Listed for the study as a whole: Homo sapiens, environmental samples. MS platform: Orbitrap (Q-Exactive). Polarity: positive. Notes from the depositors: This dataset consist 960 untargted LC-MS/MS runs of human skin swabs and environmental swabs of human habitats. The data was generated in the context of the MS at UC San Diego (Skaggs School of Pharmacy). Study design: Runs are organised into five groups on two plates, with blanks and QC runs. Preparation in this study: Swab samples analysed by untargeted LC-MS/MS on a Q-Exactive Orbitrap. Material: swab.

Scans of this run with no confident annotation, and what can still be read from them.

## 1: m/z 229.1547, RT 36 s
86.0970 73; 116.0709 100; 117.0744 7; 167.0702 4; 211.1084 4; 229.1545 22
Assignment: [M+H]+ of C11H20N2O3; a weak lead is H-Ile-Pro-OH, CCC(C)C(N)C(=O)N1CCCC1C(=O)O or something close to it. Estimated probability 0.50.
Fragment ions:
86.0970 C5H12N+
116.0709 C5H10NO2+
229.1545 precursor
Possible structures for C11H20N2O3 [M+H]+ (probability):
0.18 H-Ile-Pro-OH, CCC(C)C(N)C(=O)N1CCCC1C(=O)O
0.14 Leucylproline, CC(C)CC(N)C(=O)N1CCCC1C(=O)O
0.68 something else

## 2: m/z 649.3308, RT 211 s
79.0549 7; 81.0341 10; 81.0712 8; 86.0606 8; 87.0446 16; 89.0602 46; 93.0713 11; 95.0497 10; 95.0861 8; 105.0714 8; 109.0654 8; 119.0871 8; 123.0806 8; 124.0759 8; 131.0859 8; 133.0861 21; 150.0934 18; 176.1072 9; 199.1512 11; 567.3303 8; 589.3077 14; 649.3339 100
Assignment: By mass alone: 133.0861 C6H13O3+, 131.0859 C10H11+, 124.0759 C7H10NO+, 109.0654 C7H9O+, 95.0861 C7H11+, 95.0497 C6H7O+, 89.0602 C4H9O2+, 87.0446 C4H7O2+, 86.0606 C4H8NO+, 81.0341 C5H5O+, 79.0549 C6H7+. No formula scored well. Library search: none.

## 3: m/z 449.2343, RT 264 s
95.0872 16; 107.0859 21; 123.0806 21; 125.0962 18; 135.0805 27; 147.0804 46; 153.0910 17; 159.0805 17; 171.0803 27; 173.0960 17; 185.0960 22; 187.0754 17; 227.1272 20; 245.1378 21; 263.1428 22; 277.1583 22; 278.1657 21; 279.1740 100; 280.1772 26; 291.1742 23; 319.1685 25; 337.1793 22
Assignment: [M+H]+ of C25H33FO6; probably Betamethasone 17-propionate, CCC(=O)OC1(C(=O)CO)C(C)CC2C3CCC4=CC(=O)C=CC4(C)C3(F)C(O)CC21C or a near isomer. Estimated probability 0.75.
Fragment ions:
147.0804 C10H11O+
153.0910 C9H13O2+
159.0805 C11H11O+
171.0803 C12H11O+
173.0960 C12H13O+
185.0960 C13H13O+
187.0754 C12H11O2+
227.1272 C12H19O4+
245.1378 C12H21O5+
278.1657 C20H22O+•
279.1740 C20H23O+
319.1685 C22H23O2+
337.1793 C22H25O3+
Possible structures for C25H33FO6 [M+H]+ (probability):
0.35 Betamethasone 17-propionate, CCC(=O)OC1(C(=O)CO)C(C)CC2C3CCC4=CC(=O)C=CC4(C)C3(F)C(O)CC21C
0.11 CCC(=O)OCC(=O)C1(O)C(C)CC2C3CCC4=CC(=O)C=CC4(C)C3(F)C(O)CC21C
0.05 CCC(=O)OC1CC2(C)C(CC(C)C2(O)C(=O)CO)C2CCC3=CC(=O)C=CC3(C)C12F
0.49 something else

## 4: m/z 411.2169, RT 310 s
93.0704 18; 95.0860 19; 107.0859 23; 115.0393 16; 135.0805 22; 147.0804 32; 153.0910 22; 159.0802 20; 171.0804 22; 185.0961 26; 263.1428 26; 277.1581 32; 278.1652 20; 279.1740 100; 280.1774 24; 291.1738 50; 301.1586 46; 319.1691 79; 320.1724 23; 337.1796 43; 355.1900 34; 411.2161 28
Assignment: Best ion formula, uncertain: C25H31O5+. Estimated probability 0.59.
Fragment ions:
93.0704 C7H9+
95.0860 C7H11+
107.0859 C8H11+
115.0393 C5H7O3+
147.0804 C10H11O+
153.0910 C9H13O2+
159.0802 C11H11O+
171.0804 C12H11O+
185.0961 C13H13O+
263.1428 C19H19O+
277.1581 C20H21O+
279.1740 C20H23O+
291.1738 C21H23O+
301.1586 C22H21O+
319.1691 C22H23O2+ loss of C3H8O3
337.1796 C22H25O3+ loss of C3H6O2
355.1900 C22H27O4+ loss of C3H4O
411.2161 precursor

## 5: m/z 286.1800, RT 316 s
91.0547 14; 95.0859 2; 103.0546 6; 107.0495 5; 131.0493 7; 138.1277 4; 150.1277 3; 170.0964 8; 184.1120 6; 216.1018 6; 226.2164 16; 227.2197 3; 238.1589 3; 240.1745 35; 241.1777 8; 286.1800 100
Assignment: Tentatively 2-(2-pentylpyrrol-1-yl)-3-phenylpropanoic acid, CCCCCc1cccn1C(Cc1ccccc1)C(=O)O (C18H23NO2, [M+H]+). Estimated probability 0.61.
Fragment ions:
91.0547 C7H7+
95.0859 C7H11+
103.0546 C8H7+
107.0495 C7H7O+
131.0493 C9H7O+
138.1277 C9H16N+
150.1277 C10H16N+
170.0964 C12H12N+
184.1120 C13H14N+
216.1018 C13H14NO2+ loss of C5H10
238.1589 C17H20N+ loss of CH4O2
240.1745 C17H22N+ loss of CH2O2
286.1800 precursor
Possible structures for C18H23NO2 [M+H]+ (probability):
0.61 2-(2-pentylpyrrol-1-yl)-3-phenylpropanoic acid, CCCCCc1cccn1C(Cc1ccccc1)C(=O)O
0.39 something else

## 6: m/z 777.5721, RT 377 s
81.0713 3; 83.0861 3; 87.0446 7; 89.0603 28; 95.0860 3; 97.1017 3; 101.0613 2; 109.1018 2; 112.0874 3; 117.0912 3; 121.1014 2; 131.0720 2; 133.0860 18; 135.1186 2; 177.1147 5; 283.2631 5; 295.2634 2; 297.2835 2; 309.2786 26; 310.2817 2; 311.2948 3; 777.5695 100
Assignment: [M+Na]+ of C40H82O12; a weak lead is CCCCCCCCCCCCCCCCCCOCCOCCOCCOCCOCCOCCOCCOCCOCCOCCOCCO or something close to it. This ion alone may not settle the call. Estimated probability 0.52.
Fragment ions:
83.0861 C6H11+
87.0446 C4H7O2+
89.0603 C4H9O2+
95.0860 C7H11+
97.1017 C7H13+
109.1018 C8H13+
117.0912 C6H13O2+
133.0860 C6H13O3+
283.2631 C18H35O2+
295.2634 C19H35O2+
309.2786 C20H37O2+
311.2948 C20H39O2+
777.5695 precursor

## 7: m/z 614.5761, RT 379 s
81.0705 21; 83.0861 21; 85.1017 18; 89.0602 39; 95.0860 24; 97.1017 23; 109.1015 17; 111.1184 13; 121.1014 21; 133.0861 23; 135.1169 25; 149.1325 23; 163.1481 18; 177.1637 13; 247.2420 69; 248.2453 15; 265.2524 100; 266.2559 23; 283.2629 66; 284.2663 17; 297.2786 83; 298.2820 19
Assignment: Best ion formula, uncertain: C37H76NO5+.
Fragment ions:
81.0705 C6H9+
83.0861 C6H11+
85.1017 C6H13+
95.0860 C7H11+
97.1017 C7H13+
109.1015 C8H13+
135.1169 C10H15+
149.1325 C11H17+
163.1481 C12H19+
177.1637 C13H21+
247.2420 C18H31+
265.2524 C18H33O+
283.2629 C18H35O2+
297.2786 C19H37O2+

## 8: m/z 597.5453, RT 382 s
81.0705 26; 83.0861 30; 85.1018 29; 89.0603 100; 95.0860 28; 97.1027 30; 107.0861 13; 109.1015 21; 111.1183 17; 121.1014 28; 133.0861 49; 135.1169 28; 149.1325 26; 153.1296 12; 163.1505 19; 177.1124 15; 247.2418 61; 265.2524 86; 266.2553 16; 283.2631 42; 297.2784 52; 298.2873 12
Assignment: Ion C37H73O5+, likely [M+H]+ of C37H72O5; structure open. Likely class: Fatty Acyls. Estimated probability 0.84.
Fragment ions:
81.0705 C6H9+
83.0861 C6H11+
85.1018 C6H13+
95.0860 C7H11+
107.0861 C8H11+
109.1015 C8H13+
135.1169 C10H15+
149.1325 C11H17+
247.2418 C18H31+
265.2524 C18H33O+
283.2631 C18H35O2+
297.2784 C19H37O2+
Possible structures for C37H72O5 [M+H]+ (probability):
0.26 (18-methoxy-18-oxooctadecan-7-yl) 12-hydroxyoctadecanoate, CCCCCCC(O)CCCCCCCCCCC(=O)OC(CCCCCC)CCCCCCCCCCC(=O)OC
0.74 something else

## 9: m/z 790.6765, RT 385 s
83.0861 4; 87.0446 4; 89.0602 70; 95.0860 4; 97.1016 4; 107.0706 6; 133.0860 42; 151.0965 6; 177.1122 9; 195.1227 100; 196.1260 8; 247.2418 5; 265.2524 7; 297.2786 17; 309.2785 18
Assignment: Best ion formula, uncertain: C45H92NO9+. This ion alone may not settle the call. Estimated probability 0.77.
Fragment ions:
83.0861 C6H11+
87.0446 C4H7O2+
95.0860 C7H11+
97.1016 C7H13+
107.0706 C4H11O3+
151.0965 C6H15O4+
195.1227 C8H19O5+
247.2418 C18H31+
265.2524 C18H33O+
297.2786 C19H37O2+
309.2785 C20H37O2+

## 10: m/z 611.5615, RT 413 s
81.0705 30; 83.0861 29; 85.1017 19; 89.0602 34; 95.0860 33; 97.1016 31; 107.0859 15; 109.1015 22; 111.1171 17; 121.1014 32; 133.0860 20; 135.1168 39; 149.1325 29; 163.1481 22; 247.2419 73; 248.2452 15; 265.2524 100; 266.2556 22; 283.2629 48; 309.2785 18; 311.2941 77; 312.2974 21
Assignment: Best ion formula, uncertain: C38H75O5+. Estimated probability 0.58.
Fragment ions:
81.0705 C6H9+
83.0861 C6H11+
85.1017 C6H13+
95.0860 C7H11+
97.1016 C7H13+
107.0859 C8H11+
109.1015 C8H13+
111.1171 C8H15+
135.1168 C10H15+
149.1325 C11H17+
163.1481 C12H19+
247.2419 C18H31+
265.2524 C18H33O+
283.2629 C18H35O2+
309.2785 C20H37O2+
311.2941 C20H39O2+

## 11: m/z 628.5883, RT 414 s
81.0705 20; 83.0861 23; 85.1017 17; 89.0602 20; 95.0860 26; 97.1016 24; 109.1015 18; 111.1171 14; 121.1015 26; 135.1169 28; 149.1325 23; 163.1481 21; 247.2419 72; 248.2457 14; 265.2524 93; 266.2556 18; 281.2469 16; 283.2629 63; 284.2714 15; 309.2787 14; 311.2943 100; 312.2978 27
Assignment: Ion C38H78NO5+, likely [M+NH4]+ of C38H74O5; structure open. Estimated probability 0.77.
Fragment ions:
81.0705 C6H9+
83.0861 C6H11+
85.1017 C6H13+
95.0860 C7H11+
97.1016 C7H13+
109.1015 C8H13+
111.1171 C8H15+
135.1169 C10H15+
149.1325 C11H17+
163.1481 C12H19+
247.2419 C18H31+
265.2524 C18H33O+
281.2469 C18H33O2+
283.2629 C18H35O2+
309.2787 C20H37O2+
311.2943 C20H39O2+

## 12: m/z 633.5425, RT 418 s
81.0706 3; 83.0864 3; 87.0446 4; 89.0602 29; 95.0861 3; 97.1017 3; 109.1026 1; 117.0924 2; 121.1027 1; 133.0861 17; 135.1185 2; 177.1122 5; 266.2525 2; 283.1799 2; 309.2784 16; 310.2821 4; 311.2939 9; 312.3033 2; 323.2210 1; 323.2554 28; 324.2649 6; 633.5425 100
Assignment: Best ion formula, uncertain: C38H74NaO5+. Estimated probability 0.51.
Fragment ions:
81.0706 C6H9+
83.0864 C6H11+
87.0446 C4H7O2+
95.0861 C7H11+
97.1017 C7H13+
311.2939 C20H39O2+
323.2554 C18H36NaO3+
633.5425 precursor

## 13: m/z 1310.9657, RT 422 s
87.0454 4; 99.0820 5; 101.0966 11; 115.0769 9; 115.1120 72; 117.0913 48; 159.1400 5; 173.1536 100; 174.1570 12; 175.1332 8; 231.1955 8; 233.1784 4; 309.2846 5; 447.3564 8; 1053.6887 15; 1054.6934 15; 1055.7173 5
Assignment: By mass alone: 117.0913 C6H13O2+, 115.1120 C7H15O+, 101.0966 C6H13O+. No formula scored well. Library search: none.

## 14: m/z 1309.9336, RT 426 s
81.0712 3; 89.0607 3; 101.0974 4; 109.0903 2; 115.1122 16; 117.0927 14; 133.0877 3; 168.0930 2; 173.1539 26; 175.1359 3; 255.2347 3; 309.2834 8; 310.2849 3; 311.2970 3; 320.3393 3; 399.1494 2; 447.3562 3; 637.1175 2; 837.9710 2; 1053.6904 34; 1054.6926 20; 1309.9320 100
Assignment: By mass alone: 173.1539 C10H21O2+, 115.1122 C7H15O+. No formula scored well. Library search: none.

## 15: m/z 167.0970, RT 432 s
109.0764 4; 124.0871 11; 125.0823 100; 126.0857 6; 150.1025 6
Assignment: No formula scored well. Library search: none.

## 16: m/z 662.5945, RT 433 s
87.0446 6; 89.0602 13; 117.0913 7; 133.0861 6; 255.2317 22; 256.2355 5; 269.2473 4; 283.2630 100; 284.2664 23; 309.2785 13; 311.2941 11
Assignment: By mass alone: 133.0861 C6H13O3+, 117.0913 C6H13O2+, 89.0602 C4H9O2+, 87.0446 C4H7O2+. Formula candidates: C38H80NO7+, score 0.33. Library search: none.

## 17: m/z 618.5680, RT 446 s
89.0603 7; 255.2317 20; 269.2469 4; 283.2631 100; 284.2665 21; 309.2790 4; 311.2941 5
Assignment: Ion C36H76NO6+, likely [M+NH4]+ of C36H72O6; structure open. Estimated probability 0.77.
Fragment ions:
255.2317 C16H31O2+
269.2469 C17H33O2+
283.2631 C18H35O2+
309.2790 C20H37O2+
311.2941 C20H39O2+
Possible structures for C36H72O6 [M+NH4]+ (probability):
0.26 2-[2-[2-(2-dodecoxyethoxy)ethoxy]ethoxy]ethyl hexadecanoate, CCCCCCCCCCCCCCCC(=O)OCCOCCOCCOCCOCCCCCCCCCCCC
0.09 CCCCCCCCCCCCCCCCCCCCCCCCCCCC(=O)OCCOCCOCCOCCO (in silico)
0.65 something else

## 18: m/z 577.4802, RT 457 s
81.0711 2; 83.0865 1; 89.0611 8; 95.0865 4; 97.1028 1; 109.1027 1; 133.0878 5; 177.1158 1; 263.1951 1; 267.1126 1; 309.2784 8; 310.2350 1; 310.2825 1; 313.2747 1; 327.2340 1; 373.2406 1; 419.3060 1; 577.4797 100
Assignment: Best ion formula, uncertain: C34H66NaO5+.

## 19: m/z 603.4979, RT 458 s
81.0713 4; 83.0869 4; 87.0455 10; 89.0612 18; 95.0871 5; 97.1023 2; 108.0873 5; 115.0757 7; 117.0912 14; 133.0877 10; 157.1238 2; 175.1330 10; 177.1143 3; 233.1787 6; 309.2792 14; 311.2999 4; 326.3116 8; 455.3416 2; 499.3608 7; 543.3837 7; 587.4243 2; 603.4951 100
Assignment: Best ion formula, uncertain: C38H67O5+.

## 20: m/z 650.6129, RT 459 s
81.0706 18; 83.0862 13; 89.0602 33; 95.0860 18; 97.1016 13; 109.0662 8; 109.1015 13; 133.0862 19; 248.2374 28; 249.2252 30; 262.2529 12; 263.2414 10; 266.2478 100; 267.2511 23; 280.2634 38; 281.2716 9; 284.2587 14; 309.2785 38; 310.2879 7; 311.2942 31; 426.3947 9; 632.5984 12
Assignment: By mass alone: 133.0862 C6H13O3+, 109.1015 C8H13+, 97.1016 C7H13+, 95.0860 C7H11+, 89.0602 C4H9O2+, 83.0862 C6H11+, 81.0706 C6H9+. No formula scored well. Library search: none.
